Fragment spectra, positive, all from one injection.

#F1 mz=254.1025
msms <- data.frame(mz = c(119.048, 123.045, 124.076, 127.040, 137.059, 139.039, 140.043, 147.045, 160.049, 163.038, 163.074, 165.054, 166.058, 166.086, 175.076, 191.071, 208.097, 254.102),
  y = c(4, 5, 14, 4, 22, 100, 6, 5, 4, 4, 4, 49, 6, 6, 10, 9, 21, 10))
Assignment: Ion C12H16NO5+, likely [M+H]+ of C12H15NO5; structure open. Estimated probability 0.76. Observed at 57 s.
Ranked candidates for C12H15NO5 [M+H]+: O=C(O)C1CCCC(c2c(O)cc(O)cc2O)N1 (in silico): 17% | other: 83%
Fragment ions: 119.048 C8H7O+ loss of C4H9NO4 | 123.045 C7H7O2+ loss of C5H9NO3 | 124.076 C7H10NO+ loss of C5H6O4 | 127.040 C6H7O3+ loss of C6H9NO2 | 137.059 C8H9O2+ loss of C4H7NO3 | 139.039 C7H7O3+ loss of C5H9NO2 | 147.045 C9H7O2+ loss of C3H9NO3 | 165.054 C9H9O3+ loss of C3H7NO2 | 166.086 C9H12NO2+ loss of C3H4O3 | 175.076 C11H11O2+ loss of CH5NO3 | 191.071 C11H11O3+ loss of CH5NO2 | 208.097 C11H14NO3+ loss of CH2O2 | 254.102 C12H16NO5+ precursor

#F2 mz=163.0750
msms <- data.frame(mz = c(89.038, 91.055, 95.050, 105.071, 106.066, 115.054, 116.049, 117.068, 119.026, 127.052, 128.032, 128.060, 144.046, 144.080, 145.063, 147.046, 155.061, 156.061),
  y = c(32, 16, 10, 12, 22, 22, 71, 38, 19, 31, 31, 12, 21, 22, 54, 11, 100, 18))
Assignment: Ion formula probably C10H11O2+. Observed at 73 s.

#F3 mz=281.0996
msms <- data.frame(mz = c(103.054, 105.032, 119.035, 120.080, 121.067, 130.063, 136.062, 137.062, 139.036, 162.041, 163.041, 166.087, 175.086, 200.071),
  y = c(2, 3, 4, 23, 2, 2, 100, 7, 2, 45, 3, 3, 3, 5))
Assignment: Tentatively 3-hydroxy-2-(7H-purin-6-ylcarbamoylamino)butanoic acid, CC(O)C(NC(=O)Nc1ncnc2nc[nH]c12)C(=O)O (C10H12N6O4, [M+H]+). Estimated probability 0.62. Observed at 58 s.
Ranked candidates for C10H12N6O4 [M+H]+: 3-hydroxy-2-(7H-purin-6-ylcarbamoylamino)butanoic acid, CC(O)C(NC(=O)Nc1ncnc2nc[nH]c12)C(=O)O: 62% | other: 38%
Fragment ions: 136.062 C5H6N5+ loss of C5H7NO4 | 162.041 C6H4N5O+ loss of C4H9NO3

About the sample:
Source given for the study: food metagenome
Acquired on: maXis
This injection: material: mold of outer skin of polluted orange; extract: ethanol; method: dilution 1x
Project: GFOP - Food - Plate16 fruit/veg
MassIVE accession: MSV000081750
